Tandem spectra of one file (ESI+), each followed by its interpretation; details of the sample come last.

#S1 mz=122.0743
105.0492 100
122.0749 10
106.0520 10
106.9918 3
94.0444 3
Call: Tentative composition C3H12N3S+. This scan alone may not settle the call. Retention 492 s.

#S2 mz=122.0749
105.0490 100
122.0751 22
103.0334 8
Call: Likely formula C3H11N3S ([M+H]+, ion C3H12N3S+). This scan alone may not settle the call. Retention 493 s.
Candidates for C3H11N3S [M+H]+, with the chance of each: CS(N)(N)N1CC1 (0.12) | CS(C)(N)C(=N)N (0.04) | other (0.84)
Fragment ions: 122.0751 C3H12N3S+ (precursor) | 105.0490 C3H9N2S+

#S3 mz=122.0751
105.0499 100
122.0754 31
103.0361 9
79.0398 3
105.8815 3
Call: Tentative composition C3H12N3S+. This scan alone may not settle the call. Retention 495 s.

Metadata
Study organism: Homo sapiens
Instrument: maXis
Strain: Escherichia coli MS 110-3
Material: culture supernatant
Setting: aerobic
Method: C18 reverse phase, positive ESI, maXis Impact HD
Medium: tryptic soy broth
Extract: SPE, 100% methanol elution
Data set: HMP cultures full set
Repository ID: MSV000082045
